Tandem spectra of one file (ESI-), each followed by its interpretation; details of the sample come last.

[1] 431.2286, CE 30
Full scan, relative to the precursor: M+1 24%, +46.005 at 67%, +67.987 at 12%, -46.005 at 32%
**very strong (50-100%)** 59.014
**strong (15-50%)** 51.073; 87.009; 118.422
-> Ion formula C21H35O9-; adduct and structure open. A better scan would help confirm this. It comes off at 1109 s.
Fragment ions: 87.009: C3H3O3-; 59.014: C2H3O2-

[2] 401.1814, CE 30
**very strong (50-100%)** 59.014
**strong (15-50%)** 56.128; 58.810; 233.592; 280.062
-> Ion formula C19H29O9-; adduct and structure open. A better scan would help confirm this. The spectrum may be mixed. It comes off at 1110 s.
Fragment ions: 59.014: C2H3O2-

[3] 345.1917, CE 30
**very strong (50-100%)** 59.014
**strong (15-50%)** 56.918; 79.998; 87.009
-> Tentative composition C17H29O7-. The spectrum may be mixed. It comes off at 1107 s.
Fragment ions: 87.009: C3H3O3-; 59.014: C2H3O2-

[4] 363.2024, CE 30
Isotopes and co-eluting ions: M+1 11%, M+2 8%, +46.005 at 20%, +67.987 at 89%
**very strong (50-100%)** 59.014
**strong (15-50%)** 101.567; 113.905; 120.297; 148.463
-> Ion formula C17H31O8-; adduct and structure open. A better scan would help confirm this. Some main peaks are unassigned, so the spectrum may be mixed. It comes off at 1108 s.

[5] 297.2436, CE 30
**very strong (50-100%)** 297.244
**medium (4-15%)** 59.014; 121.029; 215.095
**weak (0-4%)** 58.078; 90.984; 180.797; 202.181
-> Tentative composition C18H33O3-. A better scan would help confirm this. The spectrum may be mixed. It comes off at 1110 s.

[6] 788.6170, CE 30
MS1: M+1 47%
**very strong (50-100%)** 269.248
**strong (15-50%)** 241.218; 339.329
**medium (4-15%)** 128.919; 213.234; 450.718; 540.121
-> Tentatively the lipid PE 39:0 (C44H88NO8P, [M-H]-). A better scan would help confirm this. It comes off at 1109 s.
Fragment ions: 269.248: C17H33O2-; 241.218: C15H29O2-

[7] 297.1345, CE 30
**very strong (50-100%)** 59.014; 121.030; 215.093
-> Tentative composition C15H21O6-. A better scan would help confirm this. The spectrum may be mixed. It comes off at 1109 s.
Fragment ions: 215.093: C10H15O5- loss of C5H6O; 121.030: C7H5O2-; 59.014: C2H3O2-

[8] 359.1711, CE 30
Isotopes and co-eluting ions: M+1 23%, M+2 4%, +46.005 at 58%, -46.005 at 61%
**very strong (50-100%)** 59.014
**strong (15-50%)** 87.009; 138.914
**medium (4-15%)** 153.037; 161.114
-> Tentative composition C17H27O8-. It comes off at 1110 s.
Fragment ions: 87.009: C3H3O3-; 59.014: C2H3O2-

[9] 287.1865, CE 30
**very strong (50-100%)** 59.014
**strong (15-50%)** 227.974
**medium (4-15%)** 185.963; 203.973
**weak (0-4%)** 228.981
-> Tentative composition C15H27O5-. Another ion of the same compound would help confirm this. The spectrum may be mixed. It comes off at 1108 s.
Fragment ions: 59.014: C2H3O2-

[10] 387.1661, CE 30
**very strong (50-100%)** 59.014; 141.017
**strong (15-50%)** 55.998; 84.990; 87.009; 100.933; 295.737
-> Tentative composition C18H27O9-. A better scan would help confirm this. Some main peaks are unassigned, so the spectrum may be mixed. The spectrum may be mixed. It comes off at 1108 s.

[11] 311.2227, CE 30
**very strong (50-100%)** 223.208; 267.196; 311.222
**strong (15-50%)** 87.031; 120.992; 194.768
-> Tentative composition C18H31O4-. The spectrum may be mixed. It comes off at 1109 s.
Fragment ions: 311.222: C18H31O4- precursor; 267.196: C16H27O3- loss of C2H4O; 223.208: C15H27O- loss of C3H4O3

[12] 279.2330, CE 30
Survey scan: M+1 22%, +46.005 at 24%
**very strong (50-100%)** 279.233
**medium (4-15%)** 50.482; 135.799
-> Tentative composition C18H31O2-. Possibly formed in the source. It comes off at 1110 s.

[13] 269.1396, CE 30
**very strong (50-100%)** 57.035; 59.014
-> Tentative composition C14H21O5-. A better scan would help confirm this. The spectrum may be mixed. It comes off at 1108 s.
Fragment ions: 59.014: C2H3O2-; 57.035: C3H5O-

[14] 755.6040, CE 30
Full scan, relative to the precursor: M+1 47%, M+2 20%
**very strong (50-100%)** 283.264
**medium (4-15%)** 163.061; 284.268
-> Tentative composition C44H83O9-. A better scan would help confirm this. It comes off at 1110 s.
Fragment ions: 283.264: C18H35O2-; 163.061: C6H11O5-

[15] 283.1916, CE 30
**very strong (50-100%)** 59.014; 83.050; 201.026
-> Tentative composition C16H27O4-. Another ion of the same compound would help confirm this. The spectrum may be mixed. It comes off at 1109 s.
Fragment ions: 83.050: C5H7O-; 59.014: C2H3O2-

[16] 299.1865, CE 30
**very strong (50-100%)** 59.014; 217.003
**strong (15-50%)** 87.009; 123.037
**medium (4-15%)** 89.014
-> No confident match or formula. The spectrum may be mixed. It comes off at 1107 s.

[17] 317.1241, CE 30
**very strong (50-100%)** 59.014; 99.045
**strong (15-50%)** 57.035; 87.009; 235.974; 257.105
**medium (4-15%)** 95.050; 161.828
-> Tentative composition C14H21O8-. The spectrum may be mixed. It comes off at 1109 s.
Fragment ions: 99.045: C5H7O2-; 95.050: C6H7O-; 87.009: C3H3O3-; 59.014: C2H3O2-; 57.035: C3H5O-

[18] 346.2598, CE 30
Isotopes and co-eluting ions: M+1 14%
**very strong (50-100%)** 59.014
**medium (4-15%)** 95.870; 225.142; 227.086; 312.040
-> Tentative composition C18H36NO5-. It comes off at 1109 s.
Fragment ions: 59.014: C2H3O2-

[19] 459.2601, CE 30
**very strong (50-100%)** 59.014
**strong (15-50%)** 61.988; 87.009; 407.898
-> Tentative composition C23H39O9-. A better scan would help confirm this. The spectrum may be mixed. It comes off at 1108 s.
Fragment ions: 87.009: C3H3O3-; 59.014: C2H3O2-

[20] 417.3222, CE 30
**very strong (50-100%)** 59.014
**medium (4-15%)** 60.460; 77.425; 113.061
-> Tentative composition C23H45O6-. The spectrum may be mixed. It comes off at 1108 s.
Fragment ions: 113.061: C6H9O2-; 59.014: C2H3O2-

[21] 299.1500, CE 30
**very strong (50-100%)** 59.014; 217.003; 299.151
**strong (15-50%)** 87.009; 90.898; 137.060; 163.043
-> Tentative composition C15H23O6-. Another ion of the same compound would help confirm this. The spectrum may be mixed. It comes off at 1109 s.
Fragment ions: 299.151: C15H23O6- precursor; 137.060: C8H9O2-; 87.009: C3H3O3-; 59.014: C2H3O2-

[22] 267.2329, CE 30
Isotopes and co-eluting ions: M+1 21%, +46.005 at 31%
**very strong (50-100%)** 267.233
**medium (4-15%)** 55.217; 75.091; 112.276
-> Tentative composition C17H31O2-. Another ion of the same compound would help confirm this. It comes off at 1108 s.

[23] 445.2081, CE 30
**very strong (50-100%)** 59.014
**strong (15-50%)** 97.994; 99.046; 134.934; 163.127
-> Tentative composition C21H33O10-. A better scan would help confirm this. The spectrum may be mixed. It comes off at 1108 s.
Fragment ions: 99.046: C5H7O2-; 59.014: C2H3O2-

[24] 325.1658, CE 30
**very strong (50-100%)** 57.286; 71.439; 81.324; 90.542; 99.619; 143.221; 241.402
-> Tentative composition C17H25O6-. A better scan would help confirm this. Some main peaks are unassigned, so the spectrum may be mixed. The spectrum may be mixed. It comes off at 1107 s.

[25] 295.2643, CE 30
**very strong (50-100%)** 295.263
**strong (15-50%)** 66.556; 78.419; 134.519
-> Ion formula C19H35O2-; adduct and structure open. Possibly formed in the source. The spectrum may be mixed. It comes off at 1109 s.

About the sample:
Instrument: Thermo Orbitrap ID-X Tribrid
Run type: pooled QC
Method: negative mode lipidomics, C18
Sample: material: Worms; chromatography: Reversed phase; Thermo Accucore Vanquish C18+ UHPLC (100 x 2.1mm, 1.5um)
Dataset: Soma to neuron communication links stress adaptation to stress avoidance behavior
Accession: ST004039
